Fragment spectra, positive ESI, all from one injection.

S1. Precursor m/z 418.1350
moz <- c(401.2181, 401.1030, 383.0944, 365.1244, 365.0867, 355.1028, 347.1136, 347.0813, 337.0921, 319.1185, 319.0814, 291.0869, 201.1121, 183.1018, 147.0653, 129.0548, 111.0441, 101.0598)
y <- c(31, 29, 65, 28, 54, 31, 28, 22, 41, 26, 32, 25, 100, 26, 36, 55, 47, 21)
ion <- c(NA, NA, NA, NA, "C17H17O9+ loss of 2 H2O + NH3", "C16H19O9+ loss of CH5NO2", NA, NA, "C16H17O8+ loss of CH7NO3", NA, "C16H15O7+ loss of CH9NO4", "C15H15O6+ loss of C2H9NO5", "C10H17O4+", "C10H15O3+", "C6H11O4+", "C6H9O3+", "C6H7O2+", "C5H9O2+")
C17H24NO11+; most likely C17H20O11 as [M+NH4]+. No structure assigned. tR 1.7 min.

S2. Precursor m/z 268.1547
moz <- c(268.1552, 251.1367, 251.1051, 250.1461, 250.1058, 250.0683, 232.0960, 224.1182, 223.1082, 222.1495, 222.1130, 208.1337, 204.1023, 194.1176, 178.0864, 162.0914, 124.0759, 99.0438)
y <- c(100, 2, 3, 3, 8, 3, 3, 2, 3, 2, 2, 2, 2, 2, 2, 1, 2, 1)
Ion formula C14H22NO4+; adduct and structure open. A better scan would help confirm this. tR 1.8 min.

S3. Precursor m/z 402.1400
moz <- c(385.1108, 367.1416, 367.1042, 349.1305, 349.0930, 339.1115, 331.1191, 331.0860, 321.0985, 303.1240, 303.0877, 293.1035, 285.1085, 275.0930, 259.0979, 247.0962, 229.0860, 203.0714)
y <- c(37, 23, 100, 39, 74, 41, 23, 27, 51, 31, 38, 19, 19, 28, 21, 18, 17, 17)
C17H24NO10+; most likely C17H20O10 as [M+NH4]+. No structure assigned. tR 1.8 min.

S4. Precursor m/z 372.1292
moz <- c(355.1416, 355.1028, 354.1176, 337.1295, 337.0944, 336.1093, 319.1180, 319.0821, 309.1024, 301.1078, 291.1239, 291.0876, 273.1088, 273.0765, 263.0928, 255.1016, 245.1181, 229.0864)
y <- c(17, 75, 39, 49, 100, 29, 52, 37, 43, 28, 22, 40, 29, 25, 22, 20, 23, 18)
ion <- c(NA, "C16H19O9+ loss of NH3", "C16H20NO8+ loss of H2O", NA, NA, "C16H18NO7+ loss of 2 H2O", NA, "C16H15O7+ loss of 2 H2O + NH3", NA, NA, NA, "C15H15O6+ loss of CH7NO3", NA, "C15H13O5+ loss of CH9NO4", NA, NA, "C15H17O3+ loss of CH5NO6", "C14H13O3+ loss of C2H9NO6")
Ion formula C16H22NO9+; adduct and structure open. tR 1.7 min.

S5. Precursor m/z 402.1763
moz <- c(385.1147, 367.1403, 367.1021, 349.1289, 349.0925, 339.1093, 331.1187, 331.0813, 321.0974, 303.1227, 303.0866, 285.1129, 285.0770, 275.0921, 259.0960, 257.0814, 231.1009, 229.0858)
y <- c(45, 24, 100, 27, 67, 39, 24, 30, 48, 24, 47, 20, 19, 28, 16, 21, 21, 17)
ion <- c(NA, "C18H23O8+ loss of H2O + NH3", NA, "C18H21O7+ loss of 2 H2O + NH3", NA, NA, "C18H19O6+ loss of H9NO3", NA, "C16H17O7+ loss of C2H11NO2", "C17H19O5+ loss of CH9NO4", "C16H15O6+ loss of C2H13NO3", "C17H17O4+ loss of CH11NO5", "C16H13O5+ loss of C2H15NO4", "C15H15O5+ loss of C3H13NO4", "C15H15O4+ loss of C3H13NO5", "C15H13O4+ loss of C3H15NO5", NA, NA)
C18H28NO9+; most likely C18H24O9 as [M+NH4]+. No structure assigned. tR 1.7 min.

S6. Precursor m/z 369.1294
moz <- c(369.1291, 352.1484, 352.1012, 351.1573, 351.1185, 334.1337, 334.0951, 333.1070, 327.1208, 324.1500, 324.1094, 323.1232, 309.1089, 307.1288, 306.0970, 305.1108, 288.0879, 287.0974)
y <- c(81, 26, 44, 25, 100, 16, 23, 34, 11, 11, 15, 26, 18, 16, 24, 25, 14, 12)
ion <- c("precursor", NA, NA, NA, "C16H19N2O7+ loss of H2O", NA, NA, NA, NA, NA, NA, "C15H19N2O6+ loss of CH2O2", "C14H17N2O6+ loss of C2H4O2", "C15H19N2O5+ loss of CH2O3", "C15H16NO6+ loss of CH5NO2", "C12H19NO8+•", "C15H14NO5+ loss of CH7NO3", NA)
Tentative composition C16H21N2O8+. A better scan would help confirm this. tR 1.8 min.

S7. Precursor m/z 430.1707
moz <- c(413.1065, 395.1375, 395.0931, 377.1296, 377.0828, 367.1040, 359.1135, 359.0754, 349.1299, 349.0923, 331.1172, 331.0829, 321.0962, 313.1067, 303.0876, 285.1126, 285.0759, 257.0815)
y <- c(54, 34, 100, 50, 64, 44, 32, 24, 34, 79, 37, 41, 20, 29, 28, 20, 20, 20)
ion <- c(NA, NA, NA, NA, NA, "C17H19O9+ loss of C2H9NO", "C19H19O7+ loss of H9NO3", NA, NA, "C17H17O8+ loss of C2H11NO2", "C18H19O6+ loss of CH9NO4", NA, "C16H17O7+ loss of C3H11NO3", "C18H17O5+ loss of CH11NO5", "C16H15O6+ loss of C3H13NO4", "C17H17O4+ loss of C2H11NO6", "C16H13O5+ loss of C3H15NO5", NA)
C19H28NO10+; most likely C19H24O10 as [M+NH4]+. No structure assigned. tR 1.6 min.

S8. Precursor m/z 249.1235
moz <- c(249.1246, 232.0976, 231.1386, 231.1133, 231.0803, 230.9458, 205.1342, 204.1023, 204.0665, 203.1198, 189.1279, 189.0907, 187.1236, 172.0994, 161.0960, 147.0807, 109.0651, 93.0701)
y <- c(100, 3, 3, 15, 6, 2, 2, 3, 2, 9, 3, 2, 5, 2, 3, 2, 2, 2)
ion <- c("precursor", "C13H14NO3+ loss of NH3", NA, "C13H15N2O2+ loss of H2O", NA, NA, "C12H17N2O+ loss of CO2", "C12H14NO2+ loss of CH3NO", "C11H10NO3+ loss of C2H7N", NA, NA, "C12H13O2+ loss of CH4N2O", "C12H15N2+ loss of CH2O3", "C11H12N2+•", "C11H13O+ loss of C2H4N2O2", "C10H11O+ loss of C3H6N2O2", "C7H9O+ loss of C6H8N2O2", "C7H9+ loss of C6H8N2O3")
C13H17N2O3+; most likely C13H16N2O3 as [M+H]+. No structure assigned. tR 1.8 min.
Ranked candidates for C13H16N2O3 [M+H]+: CC(NCCc1c[nH]c2ccc(O)cc12)C(=O)O: 15%; CCNC(Cc1c[nH]c2ccc(O)cc12)C(=O)O: 6%; none of these: 79%

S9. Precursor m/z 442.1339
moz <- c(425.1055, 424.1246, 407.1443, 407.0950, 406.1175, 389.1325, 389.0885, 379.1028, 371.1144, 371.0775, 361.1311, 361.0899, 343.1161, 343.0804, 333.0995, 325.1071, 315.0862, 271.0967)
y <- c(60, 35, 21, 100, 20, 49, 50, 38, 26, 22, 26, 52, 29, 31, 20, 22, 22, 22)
Neutral losses: H2O to 424.1246. No formula scored well. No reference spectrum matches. tR 1.6 min.

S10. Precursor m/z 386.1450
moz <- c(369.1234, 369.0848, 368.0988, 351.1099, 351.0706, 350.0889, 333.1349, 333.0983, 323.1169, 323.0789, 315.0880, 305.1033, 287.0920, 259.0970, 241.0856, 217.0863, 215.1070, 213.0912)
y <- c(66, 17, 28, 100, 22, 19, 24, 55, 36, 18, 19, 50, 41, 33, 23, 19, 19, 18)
C17H24NO9+; most likely C17H20O9 as [M+NH4]+. No structure assigned. tR 1.7 min.

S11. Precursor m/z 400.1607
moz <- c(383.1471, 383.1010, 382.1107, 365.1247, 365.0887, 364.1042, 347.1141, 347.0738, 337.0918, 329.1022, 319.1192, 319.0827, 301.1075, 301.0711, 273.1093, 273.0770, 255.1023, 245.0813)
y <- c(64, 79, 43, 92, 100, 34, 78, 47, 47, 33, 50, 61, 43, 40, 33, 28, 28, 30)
ion <- c(NA, NA, NA, "C18H21O8+ loss of H2O + NH3", NA, NA, "C18H19O7+ loss of 2 H2O + NH3", NA, "C16H17O8+ loss of C2H9NO", "C18H17O6+ loss of H9NO3", NA, "C16H15O7+ loss of C2H11NO2", "C17H17O5+ loss of CH9NO4", "C16H13O6+ loss of C2H13NO3", NA, "C15H13O5+ loss of C3H13NO4", "C16H15O3+ loss of C2H11NO6", NA)
Ion formula C18H26NO9+; adduct and structure open. tR 1.8 min.

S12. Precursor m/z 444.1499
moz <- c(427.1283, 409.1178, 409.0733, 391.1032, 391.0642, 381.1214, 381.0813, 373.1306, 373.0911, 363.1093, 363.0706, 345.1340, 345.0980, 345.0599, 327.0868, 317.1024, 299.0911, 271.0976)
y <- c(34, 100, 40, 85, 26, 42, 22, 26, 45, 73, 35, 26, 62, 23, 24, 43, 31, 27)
ion <- c(NA, NA, NA, "C19H19O9+ loss of 2 H2O + NH3", NA, NA, "C17H17O10+ loss of C2H9NO", NA, "C19H17O8+ loss of H9NO3", NA, "C17H15O9+ loss of C2H11NO2", NA, "C18H17O7+ loss of CH9NO4", "C17H13O8+ loss of C2H13NO3", "C18H15O6+ loss of CH11NO5", "C17H17O6+ loss of C2H9NO5", "C17H15O5+ loss of C2H11NO6", "C16H15O4+ loss of C3H11NO7")
C19H26NO11+; most likely C19H22O11 as [M+NH4]+. No structure assigned. tR 1.6 min.

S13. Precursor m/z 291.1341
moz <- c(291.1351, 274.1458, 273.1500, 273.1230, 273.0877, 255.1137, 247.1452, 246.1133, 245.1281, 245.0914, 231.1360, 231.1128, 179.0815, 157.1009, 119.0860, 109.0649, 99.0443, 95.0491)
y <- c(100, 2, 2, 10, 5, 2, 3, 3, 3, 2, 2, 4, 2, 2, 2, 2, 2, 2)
ion <- c("precursor", NA, NA, "C15H17N2O3+ loss of H2O", NA, "C15H15N2O2+ loss of 2 H2O", "C14H19N2O2+ loss of CO2", "C14H16NO3+ loss of CH3NO", "C14H17N2O2+ loss of CH2O2", "C13H13N2O3+ loss of C2H6O", NA, "C13H15N2O2+ loss of C2H4O2", "C9H11N2O2+ loss of C6H8O2", "C12H13+ loss of C3H6N2O4", "C9H11+ loss of C6H8N2O4", "C7H9O+ loss of C8H10N2O3", "C5H7O2+ loss of C10H12N2O2", "C6H7O+ loss of C9H12N2O3")
Ion formula C15H19N2O4+; adduct and structure open. A better scan would help confirm this. tR 1.7 min.

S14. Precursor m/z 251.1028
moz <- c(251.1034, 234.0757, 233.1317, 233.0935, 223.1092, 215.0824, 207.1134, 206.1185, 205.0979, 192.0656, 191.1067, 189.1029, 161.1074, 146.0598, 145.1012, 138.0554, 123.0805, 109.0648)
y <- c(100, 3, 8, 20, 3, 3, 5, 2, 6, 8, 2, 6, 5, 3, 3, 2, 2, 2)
ion <- c("precursor", "C12H12NO4+ loss of NH3", NA, NA, NA, "C12H11N2O2+ loss of 2 H2O", "C11H15N2O2+ loss of CO2", NA, "C11H13N2O2+ loss of CH2O2", "C10H10NO3+ loss of C2H5NO", NA, "C11H13N2O+ loss of CH2O3", "C10H13N2+ loss of C2H2O4", "C9H8NO+ loss of C3H7NO3", "C11H13+ loss of CH2N2O4", "C7H8NO2+ loss of C5H7NO2", "C8H11O+ loss of C4H4N2O3", "C7H9O+ loss of C5H6N2O3")
Ion formula C12H15N2O4+; adduct and structure open. tR 1.7 min.

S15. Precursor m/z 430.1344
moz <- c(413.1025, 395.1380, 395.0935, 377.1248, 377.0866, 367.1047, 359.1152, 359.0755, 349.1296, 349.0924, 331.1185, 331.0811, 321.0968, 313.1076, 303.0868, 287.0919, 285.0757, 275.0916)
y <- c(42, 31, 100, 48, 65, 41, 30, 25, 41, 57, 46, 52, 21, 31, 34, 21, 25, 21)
ion <- c(NA, NA, NA, NA, "C18H17O9+ loss of 2 H2O + NH3", NA, NA, "C18H15O8+ loss of H9NO3", NA, "C17H17O8+ loss of CH7NO3", NA, "C17H15O7+ loss of CH9NO4", "C16H17O7+ loss of C2H7NO4", NA, "C16H15O6+ loss of C2H9NO5", "C16H15O5+ loss of C2H9NO6", "C16H13O5+ loss of C2H11NO6", "C15H15O5+ loss of C3H9NO6")
C18H24NO11+; most likely C18H20O11 as [M+NH4]+. No structure assigned. tR 1.8 min.

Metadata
Source given for the study: environmental samples
Mass spectrometer: Q Exactive
Study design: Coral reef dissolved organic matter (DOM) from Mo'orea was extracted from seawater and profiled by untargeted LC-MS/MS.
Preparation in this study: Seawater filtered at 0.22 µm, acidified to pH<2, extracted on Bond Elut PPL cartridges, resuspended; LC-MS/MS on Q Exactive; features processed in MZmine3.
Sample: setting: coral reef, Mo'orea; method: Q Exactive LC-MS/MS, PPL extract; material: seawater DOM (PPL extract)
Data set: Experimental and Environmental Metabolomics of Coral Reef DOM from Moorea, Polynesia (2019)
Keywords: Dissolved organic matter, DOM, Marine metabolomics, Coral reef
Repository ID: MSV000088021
